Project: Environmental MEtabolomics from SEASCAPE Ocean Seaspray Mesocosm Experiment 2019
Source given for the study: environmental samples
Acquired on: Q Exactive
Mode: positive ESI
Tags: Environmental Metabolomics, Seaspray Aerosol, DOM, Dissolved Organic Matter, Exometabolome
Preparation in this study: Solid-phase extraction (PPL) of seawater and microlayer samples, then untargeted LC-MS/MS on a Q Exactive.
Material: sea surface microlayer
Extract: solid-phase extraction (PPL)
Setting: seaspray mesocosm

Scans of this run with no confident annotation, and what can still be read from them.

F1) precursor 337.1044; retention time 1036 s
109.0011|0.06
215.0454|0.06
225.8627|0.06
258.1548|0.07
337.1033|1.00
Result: Tentative composition C18H18NaO5+.

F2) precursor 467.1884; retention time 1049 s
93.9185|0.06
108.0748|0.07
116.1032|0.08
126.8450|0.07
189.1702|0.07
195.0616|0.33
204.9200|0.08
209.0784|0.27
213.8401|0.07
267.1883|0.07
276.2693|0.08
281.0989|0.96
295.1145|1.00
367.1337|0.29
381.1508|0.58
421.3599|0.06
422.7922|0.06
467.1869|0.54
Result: Fragments: 381.1508 C17H26NaO8+, 295.1145 C13H20NaO6+, 281.0989 C12H18NaO6+. Ion C21H32NaO10+, likely [M+Na]+ of C21H32O10; structure open. Estimated probability 0.78.
Possible structures for C21H32O10 [M+Na]+ (probability): 19% CC1CCC(=O)OC(C)CC(=O)OC(C)CC(=O)OC(C)CC(=O)OC(C)CC(=O)O1 (in silico); 81% none of these

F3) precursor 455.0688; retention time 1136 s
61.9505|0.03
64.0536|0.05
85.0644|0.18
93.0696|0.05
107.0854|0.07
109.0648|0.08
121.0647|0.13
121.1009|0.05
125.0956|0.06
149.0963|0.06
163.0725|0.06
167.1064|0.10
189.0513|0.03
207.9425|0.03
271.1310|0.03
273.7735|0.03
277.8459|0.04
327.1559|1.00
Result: By mass alone: 167.1064 C10H15O2+, 121.0647 C8H9O+, 109.0648 C7H9O+, 107.0854 C8H11+, 85.0644 C5H9O+.

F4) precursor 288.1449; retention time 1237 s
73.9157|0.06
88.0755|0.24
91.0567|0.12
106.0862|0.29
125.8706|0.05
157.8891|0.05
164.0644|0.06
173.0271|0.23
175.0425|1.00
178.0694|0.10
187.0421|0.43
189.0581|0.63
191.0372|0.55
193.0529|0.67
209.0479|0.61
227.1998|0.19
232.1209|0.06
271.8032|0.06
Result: By mass alone: 106.0862 C4H12NO2+, 88.0755 C4H10NO+.
